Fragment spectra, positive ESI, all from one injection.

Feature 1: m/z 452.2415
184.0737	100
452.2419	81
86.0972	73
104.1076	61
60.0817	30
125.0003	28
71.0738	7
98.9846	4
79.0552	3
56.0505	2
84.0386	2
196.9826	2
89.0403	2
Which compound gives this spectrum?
Tentative composition C20H39NO8P+. (p = 0.88). RT 5.5 min.
Fragment ions: m/z 60.0817 C3H10N+; m/z 86.0972 C5H12N+; m/z 104.1076 C5H14NO+; m/z 125.0003 C2H6O4P+; m/z 184.0737 C5H15NO4P+; m/z 452.2419 precursor

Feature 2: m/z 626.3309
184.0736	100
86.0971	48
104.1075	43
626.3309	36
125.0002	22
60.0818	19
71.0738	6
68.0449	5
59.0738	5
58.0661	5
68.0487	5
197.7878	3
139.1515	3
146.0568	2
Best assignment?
Tentative formulas, best first: C28H53NO12P+ (score 0.36, explains 67%); C33H49NNaO9+ (score 0.26, explains 67%). Low-mass fragments fit 104.1075 C5H14NO+, 86.0971 C5H12N+. Possible markers: 104.1075 (choline). RT 5.5 min.

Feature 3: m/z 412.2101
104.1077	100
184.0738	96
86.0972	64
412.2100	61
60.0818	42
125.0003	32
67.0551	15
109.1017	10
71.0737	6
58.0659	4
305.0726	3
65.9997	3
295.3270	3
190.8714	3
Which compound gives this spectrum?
Tentatively the lipid LPC 9:1;O (C17H34NO8P, [M+H]+). (p = 0.76). RT 5.5 min.
Fragment ions: m/z 58.0659 C3H8N+; m/z 60.0818 C3H10N+; m/z 67.0551 C5H7+; m/z 86.0972 C5H12N+; m/z 104.1077 C5H14NO+; m/z 109.1017 C8H13+; m/z 125.0003 C2H6O4P+; m/z 184.0738 C5H15NO4P+; m/z 412.2100 precursor

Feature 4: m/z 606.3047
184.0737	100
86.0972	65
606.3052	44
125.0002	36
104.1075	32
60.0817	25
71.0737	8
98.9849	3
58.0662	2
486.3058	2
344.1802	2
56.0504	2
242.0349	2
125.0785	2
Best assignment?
Tentative composition C28H49NO11P+. (p = 0.54). RT 5.5 min.
Fragment ions: m/z 60.0817 C3H10N+; m/z 86.0972 C5H12N+; m/z 104.1075 C5H14NO+; m/z 125.0002 C2H6O4P+; m/z 184.0737 C5H15NO4P+; m/z 606.3052 precursor

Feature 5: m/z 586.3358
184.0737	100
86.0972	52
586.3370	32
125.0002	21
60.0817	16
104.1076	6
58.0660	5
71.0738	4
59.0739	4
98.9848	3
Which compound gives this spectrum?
Tentative composition C26H53NO11P+. This ion alone may not settle the call. (p = 0.64). RT 5.5 min.
Fragment ions: m/z 58.0660 C3H8N+; m/z 60.0817 C3H10N+; m/z 86.0972 C5H12N+; m/z 104.1076 C5H14NO+; m/z 125.0002 C2H6O4P+; m/z 184.0737 C5H15NO4P+; m/z 586.3370 precursor

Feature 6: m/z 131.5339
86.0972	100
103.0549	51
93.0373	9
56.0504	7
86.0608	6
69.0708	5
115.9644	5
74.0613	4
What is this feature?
Unknown. RT 5.6 min.

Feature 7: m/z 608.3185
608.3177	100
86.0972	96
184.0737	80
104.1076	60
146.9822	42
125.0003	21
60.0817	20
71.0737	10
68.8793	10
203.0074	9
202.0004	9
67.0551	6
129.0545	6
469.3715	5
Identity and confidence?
Low-mass fragments fit 104.1076 C5H14NO+, 86.0972 C5H12N+, 67.0551 C5H7+, 60.0817 C3H10N+. Possible markers: 104.1076 (choline). RT 5.6 min.

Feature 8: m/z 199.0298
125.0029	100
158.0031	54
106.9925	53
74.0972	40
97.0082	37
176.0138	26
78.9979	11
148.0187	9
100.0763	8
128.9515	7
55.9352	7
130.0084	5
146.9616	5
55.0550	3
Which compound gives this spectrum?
Unassigned. RT 5.6 min.

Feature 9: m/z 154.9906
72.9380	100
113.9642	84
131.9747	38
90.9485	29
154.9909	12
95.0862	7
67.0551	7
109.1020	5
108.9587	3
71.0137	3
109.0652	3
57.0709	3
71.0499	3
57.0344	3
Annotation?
Likely inorganic or metal-containing ion. (p = 0.80). RT 5.6 min.

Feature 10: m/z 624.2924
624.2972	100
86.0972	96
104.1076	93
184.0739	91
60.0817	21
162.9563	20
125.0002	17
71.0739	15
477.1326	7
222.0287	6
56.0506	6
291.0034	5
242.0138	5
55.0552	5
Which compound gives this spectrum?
Low-mass fragments fit 104.1076 C5H14NO+, 86.0972 C5H12N+. Possible markers: 104.1076 (choline). RT 5.6 min.

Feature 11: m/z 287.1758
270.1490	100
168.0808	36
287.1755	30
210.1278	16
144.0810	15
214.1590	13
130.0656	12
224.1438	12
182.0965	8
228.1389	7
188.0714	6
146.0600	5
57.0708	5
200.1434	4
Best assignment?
Composition C17H23N2O2+; not identified further. RT 5.6 min.

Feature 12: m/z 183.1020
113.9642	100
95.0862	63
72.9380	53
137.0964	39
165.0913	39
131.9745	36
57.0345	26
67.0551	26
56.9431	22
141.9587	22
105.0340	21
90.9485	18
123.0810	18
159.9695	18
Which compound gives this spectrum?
Tentative composition C10H15O3+. RT 5.6 min.

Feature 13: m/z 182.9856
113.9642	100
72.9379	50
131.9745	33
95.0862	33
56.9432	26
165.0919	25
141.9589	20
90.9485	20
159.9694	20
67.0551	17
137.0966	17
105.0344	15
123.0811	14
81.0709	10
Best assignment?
Likely inorganic or metal-containing ion. This scan alone may not settle the call. (p = 0.78). RT 5.6 min.

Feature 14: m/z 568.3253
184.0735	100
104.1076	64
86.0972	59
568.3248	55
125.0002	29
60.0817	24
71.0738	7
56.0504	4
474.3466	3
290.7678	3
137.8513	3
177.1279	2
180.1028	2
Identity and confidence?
Tentatively the lipid PC 18:1;O2 (C26H50NO10P, [M+H]+). (p = 0.66). RT 5.6 min.
Fragment ions: m/z 60.0817 C3H10N+; m/z 86.0972 C5H12N+; m/z 104.1076 C5H14NO+; m/z 125.0002 C2H6O4P+; m/z 184.0735 C5H15NO4P+; m/z 568.3248 precursor

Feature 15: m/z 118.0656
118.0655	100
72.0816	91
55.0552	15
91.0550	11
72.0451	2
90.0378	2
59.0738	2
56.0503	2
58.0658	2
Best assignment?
Composition C8H8N+; not identified further. RT 5.7 min.

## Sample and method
Sample origin: Mus musculus domesticus
Instrument: Q Exactive
This injection: material: serum
Dataset: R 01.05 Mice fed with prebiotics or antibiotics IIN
